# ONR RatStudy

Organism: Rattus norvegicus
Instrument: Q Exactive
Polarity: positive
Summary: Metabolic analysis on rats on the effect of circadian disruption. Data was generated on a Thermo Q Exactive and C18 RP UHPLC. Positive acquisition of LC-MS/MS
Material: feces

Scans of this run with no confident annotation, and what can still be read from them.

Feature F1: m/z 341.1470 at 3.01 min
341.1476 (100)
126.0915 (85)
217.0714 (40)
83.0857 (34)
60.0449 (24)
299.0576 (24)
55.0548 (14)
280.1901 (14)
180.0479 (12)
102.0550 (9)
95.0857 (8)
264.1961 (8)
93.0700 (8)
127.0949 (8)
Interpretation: Likely formula C17H22N2O4 ([M+Na]+, ion C17H22N2NaO4+). Another ion of the same compound would help confirm this.
Annotated peaks: 341.1476 = C17H22N2NaO4+ precursor; 217.0714 = C10H12NNaO3+•; 126.0915 = C7H12NO+; 102.0550 = C4H8NO2+; 95.0857 = C7H11+; 93.0700 = C7H9+; 83.0857 = C6H11+; 60.0449 = C2H6NO+; 55.0548 = C4H7+

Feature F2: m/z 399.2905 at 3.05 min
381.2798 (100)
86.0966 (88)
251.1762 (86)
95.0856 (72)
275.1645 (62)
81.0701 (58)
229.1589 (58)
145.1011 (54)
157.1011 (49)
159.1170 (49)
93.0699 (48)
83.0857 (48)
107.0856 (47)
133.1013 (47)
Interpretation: Precursor loses H2O to 381.2798. By mass alone: 159.1170 C12H15+, 157.1011 C12H13+, 145.1011 C11H13+, 133.1013 C10H13+, 107.0856 C8H11+, 95.0856 C7H11+, 93.0699 C7H9+, 86.0966 C5H12N+, 83.0857 C6H11+, 81.0701 C6H9+.

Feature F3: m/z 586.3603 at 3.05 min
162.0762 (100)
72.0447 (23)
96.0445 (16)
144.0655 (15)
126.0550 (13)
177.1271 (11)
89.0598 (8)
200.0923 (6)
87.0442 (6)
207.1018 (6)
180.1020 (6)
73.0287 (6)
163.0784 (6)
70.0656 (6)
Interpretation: By mass alone: 144.0655 C6H10NO3+, 89.0598 C4H9O2+, 87.0442 C4H7O2+, 73.0287 C3H5O2+, 72.0447 C3H6NO+, 70.0656 C4H8N+. Ranked ion formulas (unconfirmed): C30H52NO10+ (96% of fragment height).

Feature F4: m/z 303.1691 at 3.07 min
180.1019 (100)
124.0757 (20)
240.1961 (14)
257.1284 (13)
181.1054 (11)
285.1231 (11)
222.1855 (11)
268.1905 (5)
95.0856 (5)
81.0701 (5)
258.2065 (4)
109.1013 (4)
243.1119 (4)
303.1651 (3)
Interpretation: Tentative composition C17H23N2O3+. This scan alone may not settle the call.
Annotated peaks: 257.1284 = C15H17N2O2+ loss of C2H6O; 180.1019 = C10H14NO2+ loss of C7H9NO; 124.0757 = C7H10NO+ loss of C10H13NO2; 95.0856 = C7H11+; 81.0701 = C6H9+

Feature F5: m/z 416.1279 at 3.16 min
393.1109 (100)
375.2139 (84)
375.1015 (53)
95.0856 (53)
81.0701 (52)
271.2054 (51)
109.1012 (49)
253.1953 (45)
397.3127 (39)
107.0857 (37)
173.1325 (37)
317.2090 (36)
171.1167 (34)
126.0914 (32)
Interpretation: By mass alone: 173.1325 C13H17+, 171.1167 C13H15+, 109.1012 C8H13+, 107.0857 C8H11+, 95.0856 C7H11+, 81.0701 C6H9+.

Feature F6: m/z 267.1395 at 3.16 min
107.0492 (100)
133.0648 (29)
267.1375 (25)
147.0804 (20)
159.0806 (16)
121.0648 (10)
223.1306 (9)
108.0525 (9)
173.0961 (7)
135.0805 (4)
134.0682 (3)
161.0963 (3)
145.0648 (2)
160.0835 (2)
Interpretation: Likely formula C18H18O2 ([M+H]+, ion C18H19O2+).
Candidates for C18H18O2 [M+H]+, with the chance of each: 8% 4b,5,6,10b,11,12-hexahydrochrysene-2,8-diol, Oc1ccc2c(c1)CCC1c3ccc(O)cc3CCC21; 5% Oc1ccc2c(c1)CCC1(C2)Cc2ccc(O)cc2C1; 4% Oc1ccc2c(c1)CC1(CC2)Cc2ccc(O)cc2C1; 83% not listed
Annotated peaks: 267.1375 = C18H19O2+ precursor; 173.0961 = C12H13O+ loss of C6H6O; 159.0806 = C11H11O+ loss of C7H8O; 147.0804 = C10H11O+ loss of C8H8O; 135.0805 = C9H11O+ loss of C9H8O; 133.0648 = C9H9O+ loss of C9H10O; 121.0648 = C8H9O+ loss of C10H10O; 107.0492 = C7H7O+ loss of C11H12O

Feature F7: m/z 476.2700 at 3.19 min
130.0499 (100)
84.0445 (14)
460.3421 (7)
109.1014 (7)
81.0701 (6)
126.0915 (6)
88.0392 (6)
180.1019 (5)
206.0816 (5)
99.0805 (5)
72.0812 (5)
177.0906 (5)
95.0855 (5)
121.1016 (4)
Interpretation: By mass alone: 130.0499 C5H8NO3+, 109.1014 C8H13+, 88.0392 C3H6NO2+, 84.0445 C4H6NO+, 81.0701 C6H9+.

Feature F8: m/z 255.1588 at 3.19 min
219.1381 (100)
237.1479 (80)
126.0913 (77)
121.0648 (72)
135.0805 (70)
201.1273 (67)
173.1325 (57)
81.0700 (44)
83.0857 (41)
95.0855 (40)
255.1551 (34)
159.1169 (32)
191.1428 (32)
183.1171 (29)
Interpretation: Likely formula C14H22O4 ([M+H]+, ion C14H23O4+).
Annotated peaks: 237.1479 = C14H21O3+ loss of H2O; 219.1381 = C14H19O2+ loss of 2 H2O; 201.1273 = C14H17O+ loss of 3 H2O; 191.1428 = C13H19O+ loss of CH2O2 + H2O; 183.1171 = C14H15+ loss of H8O4; 173.1325 = C13H17+ loss of CH6O4; 159.1169 = C12H15+ loss of C2H8O4; 135.0805 = C9H11O+ loss of C5H12O3; 121.0648 = C8H9O+ loss of C6H14O3; 95.0855 = C7H11+ loss of C7H12O4; 83.0857 = C6H11+ loss of C8H12O4; 81.0700 = C6H9+ loss of C8H14O4
